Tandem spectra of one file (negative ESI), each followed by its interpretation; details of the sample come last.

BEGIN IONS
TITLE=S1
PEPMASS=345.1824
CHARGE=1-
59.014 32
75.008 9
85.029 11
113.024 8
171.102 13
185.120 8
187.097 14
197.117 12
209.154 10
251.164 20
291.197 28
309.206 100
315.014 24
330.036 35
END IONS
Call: Likely formula C18H30O4 ([M+Cl]-, ion C18H30ClO4-). (p = 0.85). Eluted at 252 s. Collision energy 30.
Assigned peaks: 59.014 C2H3O2-; 75.008 C2H3O3-; 85.029 C4H5O2-; 113.024 C5H5O3-; 171.102 C9H15O3-; 187.097 C9H15O4-; 197.117 C11H17O3-; 209.154 C13H21O2-; 251.164 C15H23O3- loss of C3H7ClO; 309.206 C18H29O4- loss of HCl

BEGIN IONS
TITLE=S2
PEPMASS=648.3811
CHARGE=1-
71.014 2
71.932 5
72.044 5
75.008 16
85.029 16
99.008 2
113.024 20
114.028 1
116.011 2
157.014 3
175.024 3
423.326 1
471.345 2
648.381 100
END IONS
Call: Likely CC1(C)CCC2(C(=O)O)CCC3(C)C(=CCC4C5(C)CCC(OC6OC(C(=O)O)C(O)C(O)C6O)C(C)(CO)C5CCC43C)C2C1 or a close isomer (C36H56O10, [M-H]-). Class: Prenol lipids. The selected precursor is its M+1 isotope peak. (p = 0.83). Eluted at 257 s. Collision energy 30.

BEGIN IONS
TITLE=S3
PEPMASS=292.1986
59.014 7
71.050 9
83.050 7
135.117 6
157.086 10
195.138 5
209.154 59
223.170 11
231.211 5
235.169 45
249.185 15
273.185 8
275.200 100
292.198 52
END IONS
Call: Fragments with one fitting formula: 135.117 C10H15-, 83.050 C5H7O-, 71.050 C4H7O-, 59.014 C2H3O2-. No formula scored well. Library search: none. Eluted at 264 s. Collision energy 30.

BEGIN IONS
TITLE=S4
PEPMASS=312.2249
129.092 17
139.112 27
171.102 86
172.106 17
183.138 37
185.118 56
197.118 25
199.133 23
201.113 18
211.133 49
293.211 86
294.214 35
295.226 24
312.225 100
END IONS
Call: Likely formula C18H32O4 ([M-H]-, ion C18H31O4-). The selected precursor is its M+1 isotope peak. (p = 0.91). Eluted at 258 s. Collision energy 30.

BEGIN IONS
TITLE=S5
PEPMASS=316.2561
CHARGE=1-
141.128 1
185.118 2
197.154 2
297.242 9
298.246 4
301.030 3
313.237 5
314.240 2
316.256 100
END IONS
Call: [M-H]- of C18H36O4; a weak lead is 9,10-Dihydroxystearic acid, CCCCCCCCC(O)C(O)CCCCCCCC(=O)O or something close to it. The selected precursor is its M+1 isotope peak. (p = 0.58). Eluted at 258 s. Collision energy 30.

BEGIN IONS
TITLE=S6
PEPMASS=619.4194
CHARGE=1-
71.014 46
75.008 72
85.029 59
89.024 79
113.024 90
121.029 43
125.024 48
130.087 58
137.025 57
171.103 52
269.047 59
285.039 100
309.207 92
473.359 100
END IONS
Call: The ion is C36H59O8-. Eluted at 251 s. Collision energy 30.

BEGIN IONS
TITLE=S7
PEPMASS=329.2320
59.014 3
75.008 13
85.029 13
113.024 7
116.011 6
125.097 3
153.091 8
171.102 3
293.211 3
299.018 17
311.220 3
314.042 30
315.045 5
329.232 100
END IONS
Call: Likely formula C18H34O5 ([M-H]-, ion C18H33O5-). Eluted at 256 s. Collision energy 30.

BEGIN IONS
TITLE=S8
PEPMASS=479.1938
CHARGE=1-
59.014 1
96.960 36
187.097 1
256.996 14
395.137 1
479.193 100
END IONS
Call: Likely formula C21H36O10S ([M-H]-, ion C21H35O10S-). (p = 0.75). Eluted at 264 s. Collision energy 30.
Assigned peaks: 96.960 HO4S-; 256.996 C6H9O9S-; 479.193 C21H35O10S- (precursor)

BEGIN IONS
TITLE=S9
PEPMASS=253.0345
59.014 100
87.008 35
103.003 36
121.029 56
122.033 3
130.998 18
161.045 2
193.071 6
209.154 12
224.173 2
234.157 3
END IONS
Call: [M-H]- of C11H10O7; best candidate, uncertain: Benzoyl meso-tartaric acid, O=C(OC(C(=O)O)C(O)C(=O)O)c1ccccc1. Class: Benzene and substituted derivatives. (p = 0.66) The spectrum may be mixed. Eluted at 246 s. Collision energy 30.
Assigned peaks: 59.014 C2H3O2-; 87.008 C3H3O3-; 103.003 C3H3O4-; 121.029 C7H5O2-; 130.998 C4H3O5-
Ranked candidates for C11H10O7 [M-H]-: 0.66 Benzoyl meso-tartaric acid, O=C(OC(C(=O)O)C(O)C(=O)O)c1ccccc1; 0.08 4-benzoyloxy-2,3-dihydroxy-4-oxobutanoic acid, O=C(OC(=O)C(O)C(O)C(=O)O)c1ccccc1; 0.26 none of these

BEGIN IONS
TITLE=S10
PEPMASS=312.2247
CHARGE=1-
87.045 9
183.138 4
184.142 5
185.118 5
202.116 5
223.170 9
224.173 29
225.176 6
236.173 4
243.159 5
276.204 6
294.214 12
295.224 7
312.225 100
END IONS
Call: Best ion formula, uncertain: C18H31O4-. The selected precursor is its M+1 isotope peak. Eluted at 252 s. Collision energy 30.

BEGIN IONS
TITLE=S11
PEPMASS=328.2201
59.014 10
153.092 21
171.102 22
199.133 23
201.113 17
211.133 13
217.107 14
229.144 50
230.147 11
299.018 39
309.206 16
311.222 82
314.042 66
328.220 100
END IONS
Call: Best ion formula, uncertain: C18H31O5-. The selected precursor is its M+1 isotope peak. (p = 0.62). Eluted at 245 s. Collision energy 30.

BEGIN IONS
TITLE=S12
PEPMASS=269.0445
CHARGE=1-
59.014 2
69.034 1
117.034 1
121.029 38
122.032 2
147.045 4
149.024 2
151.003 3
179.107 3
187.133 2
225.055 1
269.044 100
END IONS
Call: [M-H]- of C15H10O5; a weak lead is Apigenin, O=c1cc(-c2ccc(O)cc2)oc2cc(O)cc(O)c12 or something close to it. Class: Flavonoids. (p = 0.52). Eluted at 244 s. Collision energy 30.
Assigned peaks: 121.029 C7H5O2-; 149.024 C8H5O3-; 269.044 C15H9O5- (precursor)
Ranked candidates for C15H10O5 [M-H]-: 0.47 Apigenin, O=c1cc(-c2ccc(O)cc2)oc2cc(O)cc(O)c12; 0.06 2-(2,3,4-trihydroxyphenyl)chromen-4-one, O=c1cc(-c2ccc(O)c(O)c2O)oc2ccccc12; 0.47 none of these

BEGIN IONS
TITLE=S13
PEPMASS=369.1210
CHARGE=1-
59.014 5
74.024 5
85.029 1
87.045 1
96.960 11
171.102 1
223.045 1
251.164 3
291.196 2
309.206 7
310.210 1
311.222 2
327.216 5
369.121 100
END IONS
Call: Likely formula C14H26O9S ([M-H]-, ion C14H25O9S-). Eluted at 255 s. Collision energy 30.

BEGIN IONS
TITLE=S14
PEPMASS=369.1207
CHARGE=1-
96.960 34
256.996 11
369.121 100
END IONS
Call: Best ion formula, uncertain: C14H25O9S-. (p = 0.53). Eluted at 261 s. Collision energy 30.
Assigned peaks: 96.960 HO4S-; 256.996 C6H9O9S-; 369.121 C14H25O9S- (precursor)

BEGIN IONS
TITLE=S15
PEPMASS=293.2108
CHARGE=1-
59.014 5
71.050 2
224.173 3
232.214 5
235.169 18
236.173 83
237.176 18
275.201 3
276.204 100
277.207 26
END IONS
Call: The ion is C18H29O3-. Some main peaks are unassigned, so the spectrum may be mixed. Eluted at 266 s. Collision energy 30.

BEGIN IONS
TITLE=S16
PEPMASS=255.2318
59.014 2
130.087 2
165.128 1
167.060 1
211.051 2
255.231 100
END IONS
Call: Likely formula C16H32O2 ([M-H]-, ion C16H31O2-). Eluted at 263 s. Collision energy 30.

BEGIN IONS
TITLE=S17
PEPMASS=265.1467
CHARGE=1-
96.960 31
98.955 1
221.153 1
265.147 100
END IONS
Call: Likely formula C12H26O4S ([M-H]-, ion C12H25O4S-). Class: Organic sulfuric acids and derivatives. (p = 0.85). Eluted at 261 s. Collision energy 30.
Assigned peaks: 96.960 HO4S-; 265.147 C12H25O4S- (precursor)
Ranked candidates for C12H26O4S [M-H]-: 0.30 Dodecyl sulfate, CCCCCCCCCCCCOS(=O)(=O)O; 0.03 dodecan-5-yl hydrogen sulfate, CCCCCCCC(CCCC)OS(=O)(=O)O; 0.67 none of these

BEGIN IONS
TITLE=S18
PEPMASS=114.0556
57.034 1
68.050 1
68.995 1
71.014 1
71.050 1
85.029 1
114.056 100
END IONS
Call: The ion is C5H8NO2-. Class: Carboxylic acids and derivatives. (p = 1.00). Eluted at 247 s. Collision energy 30.
Assigned peaks: 57.034 C3H5O- loss of C2H3NO; 68.050 C4H6N- loss of CH2O2; 71.014 C3H3O2- loss of C2H5N; 71.050 C4H7O- loss of HNCO; 85.029 C4H5O2- loss of CH3N; 114.056 C5H8NO2- (precursor)

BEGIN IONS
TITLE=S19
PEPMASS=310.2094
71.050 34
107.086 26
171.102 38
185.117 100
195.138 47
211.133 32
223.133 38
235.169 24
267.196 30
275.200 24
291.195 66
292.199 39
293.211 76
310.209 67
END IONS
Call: Likely formula C18H30O4 ([M-H]-, ion C18H29O4-). The selected precursor is its M+1 isotope peak. (p = 0.87). Eluted at 243 s. Collision energy 30.

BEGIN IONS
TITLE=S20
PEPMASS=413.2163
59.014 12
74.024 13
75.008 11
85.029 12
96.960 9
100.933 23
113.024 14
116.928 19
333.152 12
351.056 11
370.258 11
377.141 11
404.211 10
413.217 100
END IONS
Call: Likely multiply charged ion. This ion alone may not settle the call. (p = 0.90) The spectrum may be mixed. Eluted at 256 s. Collision energy 30.

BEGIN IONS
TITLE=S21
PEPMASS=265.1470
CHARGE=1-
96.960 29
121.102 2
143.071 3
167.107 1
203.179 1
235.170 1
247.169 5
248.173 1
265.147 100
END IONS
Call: [M-H]- of C12H26O4S; a weak lead is Dodecyl sulfate, CCCCCCCCCCCCOS(=O)(=O)O or something close to it. Class: Organic sulfuric acids and derivatives. (p = 0.57). Eluted at 255 s. Collision energy 30.
Assigned peaks: 96.960 HO4S-; 121.102 C9H13-; 143.071 C7H11O3-; 265.147 C12H25O4S- (precursor)
Ranked candidates for C12H26O4S [M-H]-: 0.57 Dodecyl sulfate, CCCCCCCCCCCCOS(=O)(=O)O; 0.43 none of these

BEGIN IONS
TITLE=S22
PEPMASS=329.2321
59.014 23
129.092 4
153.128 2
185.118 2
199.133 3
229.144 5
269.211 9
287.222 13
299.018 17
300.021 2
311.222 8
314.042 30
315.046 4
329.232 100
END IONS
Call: The ion is C18H33O5-. (p = 1.00). Eluted at 250 s. Collision energy 30.
Assigned peaks: 59.014 C2H3O2-; 129.092 C7H13O2-; 153.128 C10H17O-; 185.118 C10H17O3-; 199.133 C11H19O3-; 229.144 C12H21O4-; 269.211 C16H29O3- loss of C2H4O2; 287.222 C16H31O4- loss of C2H2O; 311.222 C18H31O4- loss of H2O; 329.232 C18H33O5- (precursor)

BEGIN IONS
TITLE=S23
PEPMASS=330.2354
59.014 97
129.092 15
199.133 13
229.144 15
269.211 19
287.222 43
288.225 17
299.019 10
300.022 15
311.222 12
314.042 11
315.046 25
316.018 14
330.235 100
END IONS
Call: Likely formula C18H34O5 ([M-H]-, ion C18H33O5-). The selected precursor is its M+1 isotope peak. (p = 0.92). Eluted at 250 s. Collision energy 30.

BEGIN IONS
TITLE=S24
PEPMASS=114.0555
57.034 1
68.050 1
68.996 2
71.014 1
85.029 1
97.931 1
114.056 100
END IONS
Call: The ion is C5H8NO2-. Class: Carboxylic acids and derivatives. (p = 1.00). Eluted at 262 s. Collision energy 30.
Assigned peaks: 57.034 C3H5O- loss of C2H3NO; 68.050 C4H6N- loss of CH2O2; 71.014 C3H3O2- loss of C2H5N; 85.029 C4H5O2- loss of CH3N; 114.056 C5H8NO2- (precursor)

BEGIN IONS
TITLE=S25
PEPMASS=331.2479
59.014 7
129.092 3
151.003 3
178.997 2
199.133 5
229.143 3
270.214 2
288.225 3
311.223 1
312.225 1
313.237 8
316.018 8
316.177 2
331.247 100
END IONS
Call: The ion is C18H35O5-. Class: Fatty Acyls. (p = 1.00). Eluted at 250 s. Collision energy 30.
Assigned peaks: 59.014 C2H3O2-; 129.092 C7H13O2-; 199.133 C11H19O3-; 229.143 C12H21O4-; 313.237 C18H33O4- loss of H2O; 331.247 C18H35O5- (precursor)

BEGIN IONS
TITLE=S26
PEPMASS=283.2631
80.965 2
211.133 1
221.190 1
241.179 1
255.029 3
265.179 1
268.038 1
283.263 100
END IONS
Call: Best ion formula, uncertain: C18H35O2-. May be an in-source fragment. Eluted at 264 s. Collision energy 30.

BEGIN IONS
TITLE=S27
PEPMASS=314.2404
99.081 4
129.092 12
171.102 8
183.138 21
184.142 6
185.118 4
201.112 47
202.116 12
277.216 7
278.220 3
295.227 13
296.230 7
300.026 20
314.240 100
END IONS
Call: The ion is C18H33O4-. Class: Fatty Acyls. The selected precursor is its M+1 isotope peak. (p = 0.98). Eluted at 262 s. Collision energy 30.

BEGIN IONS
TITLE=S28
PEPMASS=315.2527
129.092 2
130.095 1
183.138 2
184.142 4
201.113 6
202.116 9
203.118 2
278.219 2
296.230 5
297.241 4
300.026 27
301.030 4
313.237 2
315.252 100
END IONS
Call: The ion is C18H35O4-. Eluted at 262 s. Collision energy 30.

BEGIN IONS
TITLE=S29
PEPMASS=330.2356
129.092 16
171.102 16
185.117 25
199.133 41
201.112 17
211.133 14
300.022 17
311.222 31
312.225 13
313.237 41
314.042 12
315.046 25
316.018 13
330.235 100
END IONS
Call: Likely formula C18H34O5 ([M-H]-, ion C18H33O5-). The selected precursor is its M+1 isotope peak. (p = 0.90). Eluted at 244 s. Collision energy 30.

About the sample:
Organism: Medicago sativa (alfalfa silage)
MS platform: Thermo Orbitrap Exploris 120
Study design: Alfalfa silage was prepared with or without a Lactiplantibacillus plantarum BX62 inoculant and analysed by untargeted metabolomics. The study asks whether inoculation changes silage flavonoid content, which is linked to higher milk fat in goats fed the silage.
Method: negative mode
Treatment: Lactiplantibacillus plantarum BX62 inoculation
Material: alfalfa silage
This injection: factor: BX62 inoculation; chromatography: Reversed phase; Phenomenex Kinetex HILIC (50 x 2.1 mm, 2.6 μm)
Study: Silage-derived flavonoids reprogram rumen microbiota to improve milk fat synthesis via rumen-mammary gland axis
